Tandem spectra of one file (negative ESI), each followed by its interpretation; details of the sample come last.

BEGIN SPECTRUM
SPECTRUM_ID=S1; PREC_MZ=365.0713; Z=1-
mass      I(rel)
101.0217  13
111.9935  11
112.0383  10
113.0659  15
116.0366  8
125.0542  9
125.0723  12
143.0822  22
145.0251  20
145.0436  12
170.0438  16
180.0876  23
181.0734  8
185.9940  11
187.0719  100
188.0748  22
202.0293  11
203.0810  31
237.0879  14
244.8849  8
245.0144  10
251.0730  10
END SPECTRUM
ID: No formula scored well. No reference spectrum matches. It comes off at 1.3 min. Energy setting: 27.

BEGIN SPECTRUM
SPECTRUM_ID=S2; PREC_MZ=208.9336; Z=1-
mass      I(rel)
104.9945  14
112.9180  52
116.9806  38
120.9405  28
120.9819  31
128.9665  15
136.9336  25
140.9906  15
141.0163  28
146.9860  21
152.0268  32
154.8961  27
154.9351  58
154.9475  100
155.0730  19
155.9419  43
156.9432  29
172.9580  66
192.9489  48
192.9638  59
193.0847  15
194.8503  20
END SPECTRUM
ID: Neutral losses: HCl to 172.9580, HPO3 to 128.9665. No formula scored well. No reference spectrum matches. It comes off at 16.4 min. Energy setting: 14.

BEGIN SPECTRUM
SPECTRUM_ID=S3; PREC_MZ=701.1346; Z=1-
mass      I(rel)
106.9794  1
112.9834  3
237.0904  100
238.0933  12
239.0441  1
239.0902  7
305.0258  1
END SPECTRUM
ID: Candidate ion formulas, none certain: C41H23FN4O5P- (score 0.30, explains 100%). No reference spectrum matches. It comes off at 0.9 min. Energy setting: 54.

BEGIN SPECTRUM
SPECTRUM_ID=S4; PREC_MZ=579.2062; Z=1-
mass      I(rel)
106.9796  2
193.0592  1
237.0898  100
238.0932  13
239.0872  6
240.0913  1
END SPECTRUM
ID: Candidate ion formulas, none certain: C22H36N4O12P- (score 0.26, explains 100%); C29H31N4O9- (score 0.08, explains 93%). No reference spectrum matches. It comes off at 1.0 min. Energy setting: 44.

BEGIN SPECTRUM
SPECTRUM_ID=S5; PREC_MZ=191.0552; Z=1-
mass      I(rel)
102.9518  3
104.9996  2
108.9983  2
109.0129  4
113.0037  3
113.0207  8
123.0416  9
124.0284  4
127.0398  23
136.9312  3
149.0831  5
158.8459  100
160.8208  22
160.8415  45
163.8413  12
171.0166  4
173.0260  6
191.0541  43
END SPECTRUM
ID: Neutral losses: CH2O2 + H2O to 127.0398. No formula scored well. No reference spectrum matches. It comes off at 5.2 min. Energy setting: 13.

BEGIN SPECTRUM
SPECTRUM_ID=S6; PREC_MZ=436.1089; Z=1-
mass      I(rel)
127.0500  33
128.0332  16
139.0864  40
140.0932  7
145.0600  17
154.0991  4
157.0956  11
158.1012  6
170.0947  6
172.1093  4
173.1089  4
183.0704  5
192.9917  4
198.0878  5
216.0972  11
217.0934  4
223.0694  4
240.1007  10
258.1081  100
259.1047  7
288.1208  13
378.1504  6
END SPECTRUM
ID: No formula scored well. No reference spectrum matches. It comes off at 2.0 min. Energy setting: 32.

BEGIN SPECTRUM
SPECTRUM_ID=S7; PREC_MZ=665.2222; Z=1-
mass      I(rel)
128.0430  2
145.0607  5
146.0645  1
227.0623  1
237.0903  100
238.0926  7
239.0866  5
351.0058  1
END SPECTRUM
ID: Ion formula probably C33H39ClN2NaO9-. Another ion of the same compound would help confirm this. It comes off at 1.1 min. Energy setting: 51.
Fragment ions: 239.0866 = C7H15N2O7-; 237.0903 = C16H13O2-; 145.0607 = C5H9N2O3-

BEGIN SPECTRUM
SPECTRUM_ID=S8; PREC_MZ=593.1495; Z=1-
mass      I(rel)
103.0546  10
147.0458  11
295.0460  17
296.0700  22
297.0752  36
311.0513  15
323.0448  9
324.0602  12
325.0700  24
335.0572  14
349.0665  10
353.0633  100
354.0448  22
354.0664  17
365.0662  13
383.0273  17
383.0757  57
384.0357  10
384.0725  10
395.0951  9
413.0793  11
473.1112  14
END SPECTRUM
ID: No formula scored well. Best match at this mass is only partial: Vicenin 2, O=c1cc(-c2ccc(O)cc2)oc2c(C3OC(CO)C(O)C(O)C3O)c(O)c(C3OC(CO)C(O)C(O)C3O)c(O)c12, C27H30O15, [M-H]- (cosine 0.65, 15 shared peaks). It comes off at 2.2 min. Energy setting: 45.

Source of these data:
Source: Homo sapiens
MS platform: Agilent 6550 QTOF
This injection: material: follicular fluid; method: HILIC negative mode; sample source: Follicular fluid; fertility status: Control
Study: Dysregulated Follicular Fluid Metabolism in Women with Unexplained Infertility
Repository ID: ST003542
